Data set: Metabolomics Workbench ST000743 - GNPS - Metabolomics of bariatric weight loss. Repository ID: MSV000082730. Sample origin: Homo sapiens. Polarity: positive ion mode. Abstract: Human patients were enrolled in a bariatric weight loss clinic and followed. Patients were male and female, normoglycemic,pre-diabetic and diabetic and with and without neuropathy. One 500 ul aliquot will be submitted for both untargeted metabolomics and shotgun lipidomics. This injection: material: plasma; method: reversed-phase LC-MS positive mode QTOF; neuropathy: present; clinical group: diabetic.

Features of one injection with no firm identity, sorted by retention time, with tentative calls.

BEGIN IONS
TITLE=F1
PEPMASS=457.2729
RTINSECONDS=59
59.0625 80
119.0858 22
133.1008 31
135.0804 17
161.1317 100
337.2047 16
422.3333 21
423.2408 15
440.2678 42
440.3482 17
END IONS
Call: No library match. Formula: undetermined. Low-mass fragments fit 161.1317 C12H17+, 135.0804 C9H11O+, 133.1008 C10H13+, 119.0858 C9H11+.

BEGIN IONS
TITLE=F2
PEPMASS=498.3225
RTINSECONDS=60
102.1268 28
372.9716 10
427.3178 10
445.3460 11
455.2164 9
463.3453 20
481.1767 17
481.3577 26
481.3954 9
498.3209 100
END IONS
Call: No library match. Formula: undetermined. Low-mass fragments fit 102.1268 C6H16N+.

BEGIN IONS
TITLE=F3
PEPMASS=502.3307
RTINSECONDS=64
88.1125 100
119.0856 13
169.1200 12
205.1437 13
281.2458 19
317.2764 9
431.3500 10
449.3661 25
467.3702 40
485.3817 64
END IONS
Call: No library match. Formula: undetermined. Low-mass fragments fit 119.0856 C9H11+, 88.1125 C5H14N+.

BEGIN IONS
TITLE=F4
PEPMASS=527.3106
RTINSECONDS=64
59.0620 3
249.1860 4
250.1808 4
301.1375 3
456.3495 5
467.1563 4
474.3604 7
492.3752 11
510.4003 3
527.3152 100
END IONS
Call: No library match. Formula: undetermined.

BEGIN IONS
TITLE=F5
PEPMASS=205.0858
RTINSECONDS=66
65.0387 5 C5H5+
118.0615 6
121.0299 12
149.0220 100 C8H5O3+ from *C(=O)c1ccccc1C(=O)O
170.1236 10
188.0750 9
205.0846 7 C12H13O3+ (precursor)
END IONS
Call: Likely Monobutyl phthalate, CCCCOC(=O)c1ccccc1C(=O)O (C12H14O4, [M+H-H2O]+). Class: Benzene and substituted derivatives. This scan alone may not settle the call.
Chance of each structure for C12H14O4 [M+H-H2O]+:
- Monobutyl phthalate, CCCCOC(=O)c1ccccc1C(=O)O: 0.74
- none of these: 0.26

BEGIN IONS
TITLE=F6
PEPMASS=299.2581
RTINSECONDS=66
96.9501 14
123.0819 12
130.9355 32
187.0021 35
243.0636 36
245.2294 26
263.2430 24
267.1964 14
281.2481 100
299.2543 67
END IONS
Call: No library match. Formula: undetermined. Mass differences fit H2O to 281.2481.

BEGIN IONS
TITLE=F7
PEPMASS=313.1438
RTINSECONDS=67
91.0549 77 C7H7+
149.0228 100 C8H5O3+
205.0850 30 C12H13O3+
239.0674 6
313.1438 45 C19H21O4+ (precursor)
END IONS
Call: Likely Benzyl butyl phthalate, CCCCOC(=O)c1ccccc1C(=O)OCc1ccccc1 or a close isomer (C19H20O4, [M+H]+). Class: Benzene and substituted derivatives.
Chance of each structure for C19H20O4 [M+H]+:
- Benzyl butyl phthalate, CCCCOC(=O)c1ccccc1C(=O)OCc1ccccc1: 0.45
- none of these: 0.55

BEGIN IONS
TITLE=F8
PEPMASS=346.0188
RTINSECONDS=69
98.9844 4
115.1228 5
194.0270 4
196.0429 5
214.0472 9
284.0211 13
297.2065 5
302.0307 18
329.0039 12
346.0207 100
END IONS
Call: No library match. Formula: undetermined. Low-mass fragments fit 115.1228 C6H15N2+.
